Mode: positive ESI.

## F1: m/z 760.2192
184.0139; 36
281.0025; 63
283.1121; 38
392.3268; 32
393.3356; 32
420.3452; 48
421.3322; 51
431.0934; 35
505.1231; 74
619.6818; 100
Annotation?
Reads as siloxane background ion. This scan alone may not settle the call. (p = 0.93). RT 63.5 min.

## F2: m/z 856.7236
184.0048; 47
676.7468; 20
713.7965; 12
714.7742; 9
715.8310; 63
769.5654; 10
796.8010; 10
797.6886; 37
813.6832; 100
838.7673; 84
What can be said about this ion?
Ion formula probably C50H98NO9+. This scan alone may not settle the call. RT 64.5 min.

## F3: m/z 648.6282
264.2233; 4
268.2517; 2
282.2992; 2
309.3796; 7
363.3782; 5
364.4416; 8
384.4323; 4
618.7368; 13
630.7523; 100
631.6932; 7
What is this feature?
The ion is C42H82NO3+. This scan alone may not settle the call. Some main peaks are unassigned, so the spectrum may be mixed. RT 64.9 min.

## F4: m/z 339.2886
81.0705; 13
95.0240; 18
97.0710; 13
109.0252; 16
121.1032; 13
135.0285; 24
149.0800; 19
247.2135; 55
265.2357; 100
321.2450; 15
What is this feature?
The ion is C21H39O3+. This scan alone may not settle the call. Some main peaks are unassigned, so the spectrum may be mixed. RT 63.6 min.

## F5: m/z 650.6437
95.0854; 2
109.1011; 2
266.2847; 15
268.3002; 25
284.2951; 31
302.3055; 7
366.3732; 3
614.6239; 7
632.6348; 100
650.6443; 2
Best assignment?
Neutral losses: H2O to 632.6348. Tentatively the lipid Cer 42:1;O2 (C42H83NO3, [M+H]+). (p = 0.67). RT 64.4 min.

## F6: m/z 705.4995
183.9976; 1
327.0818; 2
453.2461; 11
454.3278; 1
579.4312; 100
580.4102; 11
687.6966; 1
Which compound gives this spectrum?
Ion formula probably C45H70O4P+. This scan alone may not settle the call. (p = 0.71). RT 64.9 min.
Structure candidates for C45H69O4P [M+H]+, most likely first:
- 0.05 tris(4-nonylphenyl) phosphate, CCCCCCCCCc1ccc(OP(=O)(Oc2ccc(CCCCCCCCC)cc2)Oc2ccc(CCCCCCCCC)cc2)cc1
- 0.05 tris(2-nonylphenyl) phosphate, CCCCCCCCCc1ccccc1OP(=O)(Oc1ccccc1CCCCCCCCC)Oc1ccccc1CCCCCCCCC
- 0.90 other

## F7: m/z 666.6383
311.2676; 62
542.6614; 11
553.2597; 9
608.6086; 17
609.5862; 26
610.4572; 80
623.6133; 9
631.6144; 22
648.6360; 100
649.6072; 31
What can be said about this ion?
Ion formula probably C42H84NO4+. RT 64.7 min.

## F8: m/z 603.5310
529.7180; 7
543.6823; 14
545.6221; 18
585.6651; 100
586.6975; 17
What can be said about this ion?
Reads as inorganic or metal-containing ion. (p = 0.65). RT 63.7 min.

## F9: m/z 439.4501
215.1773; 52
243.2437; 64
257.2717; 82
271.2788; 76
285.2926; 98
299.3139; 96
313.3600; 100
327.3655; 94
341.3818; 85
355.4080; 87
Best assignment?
The ion is C29H59O2+. This scan alone may not settle the call. Some main peaks are unassigned, so the spectrum may be mixed. RT 65.0 min.

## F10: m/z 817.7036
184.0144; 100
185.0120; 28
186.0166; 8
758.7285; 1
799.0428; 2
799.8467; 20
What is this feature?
Ion formula probably C47H96N2O6P+. The selected precursor is its M+2 isotope peak. RT 64.2 min.

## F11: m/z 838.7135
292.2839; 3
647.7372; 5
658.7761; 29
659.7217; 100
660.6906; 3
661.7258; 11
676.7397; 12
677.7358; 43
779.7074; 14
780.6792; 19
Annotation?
The ion is C50H96NO8+. This scan alone may not settle the call. Some main peaks are unassigned, so the spectrum may be mixed. RT 64.6 min.

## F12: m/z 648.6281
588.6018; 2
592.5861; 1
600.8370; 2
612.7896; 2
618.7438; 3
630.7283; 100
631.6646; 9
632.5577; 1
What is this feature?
The ion is C42H82NO3+. This scan alone may not settle the call. Some main peaks are unassigned, so the spectrum may be mixed. RT 63.8 min.

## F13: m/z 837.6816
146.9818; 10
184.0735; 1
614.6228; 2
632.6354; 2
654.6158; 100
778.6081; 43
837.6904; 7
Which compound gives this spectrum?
Neutral losses: C3H9N to 778.6081. Probably SM 42:1;O2, C47H95N2O6P, as [M+Na]+. (p = 0.83). RT 64.3 min.

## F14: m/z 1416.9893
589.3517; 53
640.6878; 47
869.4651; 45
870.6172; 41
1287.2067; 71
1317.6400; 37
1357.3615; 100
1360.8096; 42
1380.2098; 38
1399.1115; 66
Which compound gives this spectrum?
Ion formula probably C77H144NO17P2+. Some main peaks are unassigned, so the spectrum may be mixed. RT 64.9 min.

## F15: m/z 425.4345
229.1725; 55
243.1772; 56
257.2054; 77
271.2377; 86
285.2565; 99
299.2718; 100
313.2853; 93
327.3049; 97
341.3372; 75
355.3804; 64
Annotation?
Ion formula probably C28H57O2+. Some main peaks are unassigned, so the spectrum may be mixed. RT 63.9 min.

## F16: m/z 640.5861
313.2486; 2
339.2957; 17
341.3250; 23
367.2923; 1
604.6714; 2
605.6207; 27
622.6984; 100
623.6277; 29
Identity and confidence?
Ion formula probably C39H78NO5+. Some main peaks are unassigned, so the spectrum may be mixed. RT 63.5 min.

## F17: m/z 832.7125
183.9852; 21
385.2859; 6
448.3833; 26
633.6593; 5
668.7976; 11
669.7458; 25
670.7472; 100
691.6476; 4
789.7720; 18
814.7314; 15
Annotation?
Ion formula probably C48H96NO9+. The selected precursor is its M+2 isotope peak. RT 63.6 min.

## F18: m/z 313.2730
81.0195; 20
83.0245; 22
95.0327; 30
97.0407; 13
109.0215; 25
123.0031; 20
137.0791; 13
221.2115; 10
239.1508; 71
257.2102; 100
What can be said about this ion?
Neutral losses: C4H8 to 257.2102. Ion formula probably C19H37O3+. RT 63.4 min.

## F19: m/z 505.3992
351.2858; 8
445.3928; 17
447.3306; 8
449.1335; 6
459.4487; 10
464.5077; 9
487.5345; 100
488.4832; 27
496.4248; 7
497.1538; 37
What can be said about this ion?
Ion formula probably C30H53N2O4+. This scan alone may not settle the call. RT 64.7 min.

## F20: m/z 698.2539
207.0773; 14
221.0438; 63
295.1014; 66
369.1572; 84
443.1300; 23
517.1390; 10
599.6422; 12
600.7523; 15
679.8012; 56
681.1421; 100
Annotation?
Reads as siloxane background ion. This scan alone may not settle the call. (p = 0.93). RT 64.0 min.

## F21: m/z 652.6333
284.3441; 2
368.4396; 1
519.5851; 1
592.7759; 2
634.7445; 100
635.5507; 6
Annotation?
Reads as inorganic or metal-containing ion. (p = 0.65). RT 64.0 min.

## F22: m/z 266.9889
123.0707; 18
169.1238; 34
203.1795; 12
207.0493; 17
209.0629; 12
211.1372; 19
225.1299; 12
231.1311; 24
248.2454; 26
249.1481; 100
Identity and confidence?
Reads as inorganic or metal-containing ion. This scan alone may not settle the call. (p = 0.78). RT 64.8 min.

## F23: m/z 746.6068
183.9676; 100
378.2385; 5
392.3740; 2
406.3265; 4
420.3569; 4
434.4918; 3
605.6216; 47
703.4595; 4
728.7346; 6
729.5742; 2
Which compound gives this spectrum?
Ion formula probably C42H85NO7P+. This scan alone may not settle the call. Some main peaks are unassigned, so the spectrum may be mixed. RT 64.1 min.

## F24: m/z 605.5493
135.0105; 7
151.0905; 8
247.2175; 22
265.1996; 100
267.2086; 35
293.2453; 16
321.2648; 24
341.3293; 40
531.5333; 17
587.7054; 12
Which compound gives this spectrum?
The ion is C39H73O4+. This scan alone may not settle the call. RT 63.5 min.

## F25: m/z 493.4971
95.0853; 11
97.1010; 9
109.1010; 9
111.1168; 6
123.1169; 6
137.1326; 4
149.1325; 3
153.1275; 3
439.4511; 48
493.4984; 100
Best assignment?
Ion formula probably C33H65O2+. This scan alone may not settle the call. (p = 0.71). RT 64.9 min.

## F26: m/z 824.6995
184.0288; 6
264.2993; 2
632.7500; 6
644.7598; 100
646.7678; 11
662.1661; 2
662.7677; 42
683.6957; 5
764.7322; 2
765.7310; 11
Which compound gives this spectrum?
Ion formula probably C49H94NO8+. This scan alone may not settle the call. Some main peaks are unassigned, so the spectrum may be mixed. RT 63.8 min.

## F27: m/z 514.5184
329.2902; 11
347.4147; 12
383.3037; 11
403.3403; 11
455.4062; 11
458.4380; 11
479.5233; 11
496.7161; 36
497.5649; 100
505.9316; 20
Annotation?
Ion formula probably C32H68NO3+. This scan alone may not settle the call. Some main peaks are unassigned, so the spectrum may be mixed. RT 63.9 min.

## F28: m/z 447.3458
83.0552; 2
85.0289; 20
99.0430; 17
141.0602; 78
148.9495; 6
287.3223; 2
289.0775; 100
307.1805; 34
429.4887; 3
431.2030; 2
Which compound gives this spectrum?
Ion formula probably C28H47O4+. This scan alone may not settle the call. Some main peaks are unassigned, so the spectrum may be mixed. RT 64.6 min.

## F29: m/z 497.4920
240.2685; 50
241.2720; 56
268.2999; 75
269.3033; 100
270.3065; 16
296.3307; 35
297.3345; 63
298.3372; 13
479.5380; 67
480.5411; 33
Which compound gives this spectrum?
Ion formula probably C32H65O3+. This scan alone may not settle the call. RT 63.9 min.

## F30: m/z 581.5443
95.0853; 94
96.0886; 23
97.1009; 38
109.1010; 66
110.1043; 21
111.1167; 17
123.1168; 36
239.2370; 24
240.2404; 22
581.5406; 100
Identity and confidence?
Small ions: 123.1168 C9H15+, 111.1167 C8H15+, 109.1010 C8H13+, 97.1009 C7H13+, 95.0853 C7H11+. RT 63.5 min.

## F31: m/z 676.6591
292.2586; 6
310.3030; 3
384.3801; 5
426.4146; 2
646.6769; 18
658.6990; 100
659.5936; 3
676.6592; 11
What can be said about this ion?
Reads as inorganic or metal-containing ion. (p = 0.80). RT 64.6 min.

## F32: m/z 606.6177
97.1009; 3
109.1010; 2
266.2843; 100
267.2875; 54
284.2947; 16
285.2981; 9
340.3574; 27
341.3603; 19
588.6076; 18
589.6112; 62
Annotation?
Neutral losses: H2O to 588.6076. C40H80NO2+; most likely C40H79NO2 as [M+H]+. No structure assigned. (p = 0.89). RT 64.2 min.
Structure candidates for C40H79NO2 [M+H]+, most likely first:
- 0.30 N-[(E,2S,3R)-3-hydroxyoctadec-4-en-2-yl]docosanamide, CCCCCCCCCCCCCC=CC(O)C(C)NC(=O)CCCCCCCCCCCCCCCCCCCCC
- 0.70 other

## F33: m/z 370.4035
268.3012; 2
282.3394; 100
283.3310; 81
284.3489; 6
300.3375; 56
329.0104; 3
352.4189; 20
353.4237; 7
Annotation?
The ion is C24H52NO+. This scan alone may not settle the call. Some main peaks are unassigned, so the spectrum may be mixed. RT 64.0 min.

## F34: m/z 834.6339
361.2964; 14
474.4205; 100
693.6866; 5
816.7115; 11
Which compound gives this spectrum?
The ion is C49H89NO7P+. Likely class: Glycerophospholipids. This scan alone may not settle the call. (p = 0.91). RT 63.5 min.

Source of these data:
Organism or sample type: Homo sapiens
Instrument: LTQ Orbitrap Velos
Study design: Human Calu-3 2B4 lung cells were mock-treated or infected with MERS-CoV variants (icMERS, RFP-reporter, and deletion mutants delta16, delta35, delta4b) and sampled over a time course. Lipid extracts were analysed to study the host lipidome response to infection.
This injection: material: Calu-3 2B4 cells; method: lipidomics, positive mode; treatment: MERS-CoV expressing RFP infection; time: 7 hours
Data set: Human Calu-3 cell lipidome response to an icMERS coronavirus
